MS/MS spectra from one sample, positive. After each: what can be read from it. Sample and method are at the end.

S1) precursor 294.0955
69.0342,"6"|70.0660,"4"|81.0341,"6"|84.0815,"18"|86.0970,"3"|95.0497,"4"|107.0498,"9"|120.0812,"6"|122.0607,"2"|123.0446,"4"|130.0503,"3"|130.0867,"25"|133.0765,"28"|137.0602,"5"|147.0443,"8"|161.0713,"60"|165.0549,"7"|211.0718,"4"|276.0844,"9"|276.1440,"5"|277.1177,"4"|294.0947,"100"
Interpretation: Tentative composition C12H17NNaO6+. This ion alone may not settle the call. tR 178 s.

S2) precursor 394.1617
68.0502,"14" <C4H6N+>|70.0660,"50" <C4H8N+>|84.0451,"12" <C4H6NO+>|84.0815,"27" <C5H10N+>|86.0606,"18" <C4H8NO+>|94.0657,"18" <C6H8N+>|107.0498,"38" <C7H7O+>|114.0555,"91" <C5H8NO2+>|124.0760,"17" <C7H10NO+>|140.0710,"69" <C7H10NO2+>|142.0864,"12" <C7H12NO2+>|168.0657,"13" <C8H10NO3+>|184.0605,"48" <C8H10NO4+>|187.1080,"17" <C8H15N2O3+>|191.0823,"12" <C10H11N2O2+>|233.1287,"12" <C13H17N2O2+>|277.1180,"11"|288.1563,"30"|304.1301,"19" <C15H18N3O4+ (C3H6O3 lost)>|376.1521,"70" <C18H22N3O6+ (H2O lost)>|377.1528,"15"|394.1613,"100" <C18H24N3O7+ precursor>
Interpretation: Tentative composition C18H24N3O7+. Estimated probability 0.79. tR 178 s.

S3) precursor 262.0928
72.0815,"13" <C4H10N+>|83.0498,"12" <C5H7O+>|88.0402,"35" <C3H6NO2+>|95.0499,"29" <C6H7O+>|95.0610,"11"|98.0607,"35" <C5H8NO+>|98.0971,"24" <C6H12N+>|107.0499,"27" <C7H7O+>|111.0448,"26" <C6H7O2+>|127.0391,"13" <C6H7O3+>|130.0869,"11" <C6H12NO2+>|137.0712,"35"|144.0660,"63" <C6H10NO3+>|144.1025,"22" <C7H14NO2+>|156.0769,"11"|174.1492,"18"|216.1239,"100"|217.0971,"11"|217.1270,"11"|218.0818,"15"|244.1172,"12"|245.0930,"31"
Interpretation: Tentative composition C10H16NO7+. Estimated probability 0.79. tR 178 s.

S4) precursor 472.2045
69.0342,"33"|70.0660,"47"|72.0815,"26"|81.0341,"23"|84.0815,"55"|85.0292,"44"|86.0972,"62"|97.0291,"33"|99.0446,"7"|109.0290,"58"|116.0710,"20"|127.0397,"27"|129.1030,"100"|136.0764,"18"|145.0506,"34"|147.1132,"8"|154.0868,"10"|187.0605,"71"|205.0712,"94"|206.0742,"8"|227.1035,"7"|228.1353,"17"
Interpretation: By mass alone: 154.0868 C8H12NO2+, 147.1132 C6H15N2O2+, 145.0506 C6H9O4+, 136.0764 C8H10NO+, 129.1030 C6H13N2O+, 127.0397 C6H7O3+, 116.0710 C5H10NO2+, 109.0290 C6H5O2+, 99.0446 C5H7O2+, 97.0291 C5H5O2+, 86.0972 C5H12N+, 85.0292 C4H5O2+, 84.0815 C5H10N+, 81.0341 C5H5O+, 72.0815 C4H10N+, 69.0342 C4H5O+. Often a marker: 136.0764 (tyrosine immonium), 86.0972 (leucine or isoleucine immonium), 84.0815 (lysine or pipecolate immonium); isomers are possible. tR 179 s.

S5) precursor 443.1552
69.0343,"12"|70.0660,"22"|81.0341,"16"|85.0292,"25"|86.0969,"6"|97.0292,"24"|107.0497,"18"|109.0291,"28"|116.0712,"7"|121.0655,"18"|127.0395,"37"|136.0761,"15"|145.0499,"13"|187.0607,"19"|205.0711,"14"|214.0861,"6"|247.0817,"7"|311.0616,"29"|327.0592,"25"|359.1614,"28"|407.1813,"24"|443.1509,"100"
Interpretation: By mass alone: 136.0761 C8H10NO+, 127.0395 C6H7O3+, 121.0655 C8H9O+, 116.0712 C5H10NO2+, 109.0291 C6H5O2+, 107.0497 C7H7O+, 97.0292 C5H5O2+, 86.0969 C5H12N+, 85.0292 C4H5O2+, 81.0341 C5H5O+, 69.0343 C4H5O+. Often a marker: 136.0761 (tyrosine immonium), 86.0969 (leucine or isoleucine immonium); isomers are possible. tR 179 s.

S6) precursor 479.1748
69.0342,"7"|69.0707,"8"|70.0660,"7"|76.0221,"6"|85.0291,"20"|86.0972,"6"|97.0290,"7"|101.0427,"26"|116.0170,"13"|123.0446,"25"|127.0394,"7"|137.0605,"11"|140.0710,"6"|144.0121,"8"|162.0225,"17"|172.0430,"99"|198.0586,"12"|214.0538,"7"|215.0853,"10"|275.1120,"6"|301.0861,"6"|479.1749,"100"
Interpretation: By mass alone: 140.0710 C7H10NO2+, 137.0605 C8H9O2+, 127.0394 C6H7O3+, 123.0446 C7H7O2+, 97.0290 C5H5O2+, 86.0972 C5H12N+, 85.0291 C4H5O2+, 70.0660 C4H8N+, 69.0707 C5H9+, 69.0342 C4H5O+. tR 180 s.

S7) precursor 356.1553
70.0660,"79"|72.0814,"8"|84.0450,"19"|84.0814,"21"|85.0292,"11" <C4H5O2+>|86.0970,"10"|97.0291,"20" <C5H5O2+>|99.0451,"9" <C5H7O2+>|102.0554,"9"|107.0497,"100" <C7H7O+>|108.0528,"25"|120.0660,"37"|127.0394,"22" <C6H7O3+>|128.0711,"20"|145.0501,"17" <C6H9O4+>|173.0924,"26"|194.0823,"9" <C10H12NO3+>|231.0984,"25"|232.1007,"33"|249.0614,"10"|250.1114,"10"|338.1649,"15"
Interpretation: Tentative composition C13H26NO10+. This scan alone may not settle the call. Estimated probability 0.51. tR 180 s.

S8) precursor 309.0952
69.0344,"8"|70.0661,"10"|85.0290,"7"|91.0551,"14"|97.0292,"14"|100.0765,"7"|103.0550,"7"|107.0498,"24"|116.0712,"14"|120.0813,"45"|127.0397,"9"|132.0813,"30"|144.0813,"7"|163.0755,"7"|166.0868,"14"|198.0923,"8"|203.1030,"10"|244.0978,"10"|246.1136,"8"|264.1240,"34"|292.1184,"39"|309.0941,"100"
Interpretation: By mass alone: 144.0813 C10H10N+, 132.0813 C9H10N+, 127.0397 C6H7O3+, 120.0813 C8H10N+, 116.0712 C5H10NO2+, 107.0498 C7H7O+, 103.0550 C8H7+, 100.0765 C5H10NO+, 97.0292 C5H5O2+, 91.0551 C7H7+, 85.0290 C4H5O2+. Often a marker: 120.0813 (phenylalanine immonium), 91.0551 (benzyl or tropylium); isomers are possible. tR 180 s.

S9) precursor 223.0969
69.0344,"18" <C4H5O+>|79.0549,"11" <C6H7+>|81.0344,"11" <C5H5O+>|91.0550,"13" <C7H7+>|93.0707,"32" <C7H9+>|107.0498,"100" <C7H7O+>|108.0450,"36"|108.0530,"10"|115.9908,"9"|119.0498,"13" <C8H7O+>|121.0654,"20" <C8H9O+>|133.0654,"10" <C9H9O+ (C3H6O3 lost)>|137.0463,"34"|137.0601,"12" <C8H9O2+ (C4H6O2 lost)>|159.0808,"19" <C11H11O+ (CH2O2 + H2O lost)>|160.0754,"18"|165.0552,"26" <C9H9O3+ (C3H6O lost)>|178.0506,"15"|178.0860,"18"|205.0990,"12"|206.0455,"11"|206.0817,"24"
Interpretation: C12H15O4+; most likely C12H14O4 as [M+H]+. No structure assigned. Estimated probability 0.83. tR 180 s.

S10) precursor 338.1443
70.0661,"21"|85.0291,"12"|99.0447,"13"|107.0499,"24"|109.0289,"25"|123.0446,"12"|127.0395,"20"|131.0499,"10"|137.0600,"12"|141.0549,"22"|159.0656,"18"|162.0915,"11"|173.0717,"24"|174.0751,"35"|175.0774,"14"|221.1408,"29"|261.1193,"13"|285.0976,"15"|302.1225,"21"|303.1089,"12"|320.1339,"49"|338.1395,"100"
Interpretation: Neutral losses: H2O to 320.1339, H2O + NH3 to 303.1089. By mass alone: 127.0395 C6H7O3+, 123.0446 C7H7O2+, 109.0289 C6H5O2+, 107.0499 C7H7O+, 99.0447 C5H7O2+, 85.0291 C4H5O2+. tR 181 s.

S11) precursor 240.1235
73.0293,"8" <C3H5O2+>|81.0343,"7" <C5H5O+>|84.0816,"7" <C5H10N+>|87.0449,"15" <C4H7O2+>|93.0374,"22"|97.0291,"6" <C5H5O2+>|104.0713,"25" <C4H10NO2+>|107.0497,"6" <C7H7O+>|136.0761,"6" <C8H10NO+>|137.0602,"100" <C8H9O2+>|138.0638,"11"|148.0759,"7" <C9H10NO+ (C3H8O3 lost)>|152.0715,"7" <C8H10NO2+ (C4H8O2 lost)>|166.0871,"7" <C9H12NO2+ (C3H6O2 lost)>|176.0710,"12" <C10H10NO2+ (C2H8O2 lost)>|194.0815,"10" <C10H12NO3+ (C2H6O lost)>|206.0455,"11"|222.0774,"8"|222.1127,"15" <C12H16NO3+ (H2O lost)>|223.1099,"10"|224.0560,"9"|240.1230,"15" <C12H18NO4+ precursor>
Interpretation: C12H18NO4+; most likely C12H17NO4 as [M+H]+. No structure assigned. Estimated probability 0.84. tR 182 s.

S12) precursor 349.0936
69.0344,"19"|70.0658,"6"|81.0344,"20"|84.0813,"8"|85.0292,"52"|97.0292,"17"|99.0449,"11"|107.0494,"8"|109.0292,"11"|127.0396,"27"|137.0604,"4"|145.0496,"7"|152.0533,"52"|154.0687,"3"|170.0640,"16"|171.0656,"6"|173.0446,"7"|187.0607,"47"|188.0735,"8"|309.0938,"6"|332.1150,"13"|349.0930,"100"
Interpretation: By mass alone: 137.0604 C8H9O2+, 127.0396 C6H7O3+, 109.0292 C6H5O2+, 107.0494 C7H7O+, 99.0449 C5H7O2+, 97.0292 C5H5O2+, 85.0292 C4H5O2+, 84.0813 C5H10N+, 81.0344 C5H5O+, 70.0658 C4H8N+. tR 182 s.

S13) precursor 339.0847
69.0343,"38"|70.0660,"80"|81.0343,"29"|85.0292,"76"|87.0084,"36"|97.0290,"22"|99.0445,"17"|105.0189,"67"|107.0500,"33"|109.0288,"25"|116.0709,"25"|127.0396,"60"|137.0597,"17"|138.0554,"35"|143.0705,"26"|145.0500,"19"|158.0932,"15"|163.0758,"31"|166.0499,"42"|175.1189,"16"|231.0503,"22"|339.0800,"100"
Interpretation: By mass alone: 158.0932 C6H12N3O2+, 145.0500 C6H9O4+, 138.0554 C7H8NO2+, 127.0396 C6H7O3+, 116.0709 C5H10NO2+, 109.0288 C6H5O2+, 107.0500 C7H7O+, 105.0189 C3H5O4+, 99.0445 C5H7O2+, 97.0290 C5H5O2+, 87.0084 C3H3O3+, 85.0292 C4H5O2+, 81.0343 C5H5O+, 69.0343 C4H5O+. tR 182 s.

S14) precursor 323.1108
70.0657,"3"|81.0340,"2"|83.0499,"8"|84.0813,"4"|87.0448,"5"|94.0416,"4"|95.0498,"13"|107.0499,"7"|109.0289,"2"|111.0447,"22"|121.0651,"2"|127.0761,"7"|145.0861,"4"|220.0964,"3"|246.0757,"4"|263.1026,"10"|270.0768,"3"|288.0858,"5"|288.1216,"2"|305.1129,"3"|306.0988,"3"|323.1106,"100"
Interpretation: By mass alone: 127.0761 C7H11O2+, 121.0651 C8H9O+, 111.0447 C6H7O2+, 109.0289 C6H5O2+, 107.0499 C7H7O+, 95.0498 C6H7O+, 87.0448 C4H7O2+, 84.0813 C5H10N+, 83.0499 C5H7O+, 81.0340 C5H5O+, 70.0657 C4H8N+. Often a marker: 84.0813 (lysine or pipecolate immonium), 70.0657 (proline immonium); isomers are possible. tR 183 s.

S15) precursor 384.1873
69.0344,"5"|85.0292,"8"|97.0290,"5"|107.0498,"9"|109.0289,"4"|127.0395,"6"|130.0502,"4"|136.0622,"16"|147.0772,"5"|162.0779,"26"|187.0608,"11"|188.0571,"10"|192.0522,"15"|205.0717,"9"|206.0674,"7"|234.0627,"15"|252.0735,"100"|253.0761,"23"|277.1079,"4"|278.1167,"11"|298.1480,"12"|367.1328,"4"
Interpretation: By mass alone: 162.0779 C7H8N5+, 136.0622 C5H6N5+, 127.0395 C6H7O3+, 107.0498 C7H7O+, 85.0292 C4H5O2+. Often a marker: 136.0622 (protonated adenine); isomers are possible. tR 183 s.

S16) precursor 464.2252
70.0659,"28" <C4H8N+>|72.0452,"15" <C3H6NO+>|72.0816,"31" <C4H10N+>|116.0713,"82" <C5H10NO2+>|138.0554,"23" <C7H8NO2+>|141.1028,"15" <C7H13N2O+>|186.0766,"16" <C8H12NO4+>|204.0870,"68" <C8H14NO5+>|237.1242,"94" <C12H17N2O3+>|238.1273,"14"|265.1189,"27"|267.1340,"26"|285.1447,"63"|295.1296,"18"|303.1557,"23" <C13H23N2O6+>|331.1510,"53" <C14H23N2O7+>|380.1826,"100" <C18H26N3O6+ (CH8O4 lost)>|381.1873,"30"|401.0966,"19"|419.1050,"56"|446.2154,"34" <C19H32N3O9+ (H2O lost)>|464.2204,"22"
Interpretation: C19H34N3O10+; most likely C19H33N3O10 as [M+H]+. No structure assigned. Estimated probability 0.75. tR 183 s.
Chance of each structure for C19H33N3O10 [M+H]+: CC(C)C(NC(=O)C(CO)NCC(=O)C(O)C(O)C(O)CO)C(=O)N1CCCC1C(=O)O (in silico), p=10%; something else, p=90%

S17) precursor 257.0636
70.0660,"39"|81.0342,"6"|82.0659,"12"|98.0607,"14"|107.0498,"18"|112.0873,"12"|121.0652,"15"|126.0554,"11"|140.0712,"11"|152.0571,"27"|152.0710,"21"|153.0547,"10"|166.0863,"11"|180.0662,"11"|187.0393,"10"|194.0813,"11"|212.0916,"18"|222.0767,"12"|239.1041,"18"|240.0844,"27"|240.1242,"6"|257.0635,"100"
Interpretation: By mass alone: 152.0710 C8H10NO2+, 126.0554 C6H8NO2+, 107.0498 C7H7O+, 98.0607 C5H8NO+, 82.0659 C5H8N+, 81.0342 C5H5O+. tR 183 s.

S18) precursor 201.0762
70.0660,"9"|87.0448,"13" <C4H7O2+>|95.0499,"11" <C6H7O+>|97.0292,"6" <C5H5O2+>|107.0498,"9" <C7H7O+ (C2H6O4 lost)>|109.0655,"12" <C7H9O+ (C2H4O4 lost)>|110.0608,"12"|111.0450,"6" <C6H7O2+ (C3H6O3 lost)>|123.0445,"9" <C7H7O2+ (C2H6O3 lost)>|127.0396,"100" <C6H7O3+ (C3H6O2 lost)>|128.0431,"9"|137.0602,"44" <C8H9O2+ (CH2O2 + H2O lost)>|138.0552,"20"|141.0552,"6" <C7H9O3+ (C2H4O2 lost)>|155.0708,"6" <C8H11O3+ (CH2O2 lost)>|156.1388,"8"|165.0552,"30" <C9H9O3+ (2 H2O lost)>|173.0592,"8"|174.0668,"6"|183.0655,"12" <C9H11O4+ (H2O lost)>|184.0610,"34"|184.0974,"12"
Interpretation: C9H13O5+; most likely C9H12O5 as [M+H]+. No structure assigned. Estimated probability 0.84. tR 185 s.

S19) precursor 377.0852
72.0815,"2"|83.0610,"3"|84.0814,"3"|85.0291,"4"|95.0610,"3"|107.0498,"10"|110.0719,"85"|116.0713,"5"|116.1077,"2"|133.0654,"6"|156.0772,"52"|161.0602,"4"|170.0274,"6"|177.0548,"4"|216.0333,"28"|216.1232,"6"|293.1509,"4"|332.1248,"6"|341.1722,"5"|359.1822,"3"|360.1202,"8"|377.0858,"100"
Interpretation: Composition C13H22KO10+; not identified further. This ion alone may not settle the call. tR 185 s.

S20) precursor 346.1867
69.0343,"6" <C4H5O+>|72.0815,"6"|85.0291,"8" <C4H5O2+>|86.0970,"9"|107.0498,"65" <C7H7O+>|121.0650,"6" <C8H9O+>|122.0607,"12"|125.0604,"19" <C7H9O2+>|138.0915,"13"|166.0870,"17" <C9H12NO2+>|167.0708,"100" <C9H11O3+>|168.0747,"12"|172.0989,"8"|184.0975,"37" <C9H14NO3+>|185.1006,"6"|199.1238,"15"|258.1613,"8"|260.1411,"7"|281.1499,"20"|302.1511,"26"|303.1535,"10"|329.1704,"7"
Interpretation: Tentative composition C16H28NO7+. Estimated probability 0.78. tR 185 s.

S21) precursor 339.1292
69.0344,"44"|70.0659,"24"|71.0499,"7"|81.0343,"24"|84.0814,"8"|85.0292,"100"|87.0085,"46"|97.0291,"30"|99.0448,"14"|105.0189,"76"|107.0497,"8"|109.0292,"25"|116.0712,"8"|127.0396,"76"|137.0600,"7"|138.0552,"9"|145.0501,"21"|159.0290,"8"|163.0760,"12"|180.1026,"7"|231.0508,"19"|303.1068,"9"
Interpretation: By mass alone: 145.0501 C6H9O4+, 138.0552 C7H8NO2+, 127.0396 C6H7O3+, 116.0712 C5H10NO2+, 109.0292 C6H5O2+, 107.0497 C7H7O+, 105.0189 C3H5O4+, 99.0448 C5H7O2+, 97.0291 C5H5O2+, 87.0085 C3H3O3+, 85.0292 C4H5O2+, 84.0814 C5H10N+, 81.0343 C5H5O+, 71.0499 C4H7O+, 70.0659 C4H8N+. Often a marker: 70.0659 (proline immonium); isomers are possible. tR 185 s.

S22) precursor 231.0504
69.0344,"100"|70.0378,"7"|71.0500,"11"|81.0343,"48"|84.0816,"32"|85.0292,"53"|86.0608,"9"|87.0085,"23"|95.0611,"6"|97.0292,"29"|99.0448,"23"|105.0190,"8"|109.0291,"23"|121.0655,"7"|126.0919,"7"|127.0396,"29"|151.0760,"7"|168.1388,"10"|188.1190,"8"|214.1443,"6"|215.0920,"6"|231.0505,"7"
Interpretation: By mass alone: 127.0396 C6H7O3+, 109.0291 C6H5O2+, 105.0190 C3H5O4+, 99.0448 C5H7O2+, 97.0292 C5H5O2+, 95.0611 C5H7N2+, 87.0085 C3H3O3+, 85.0292 C4H5O2+, 81.0343 C5H5O+, 71.0500 C4H7O+. tR 186 s.

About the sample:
Source: Cyrtopodium glutiniferum
Acquired on: Q Exactive Plus
Preparation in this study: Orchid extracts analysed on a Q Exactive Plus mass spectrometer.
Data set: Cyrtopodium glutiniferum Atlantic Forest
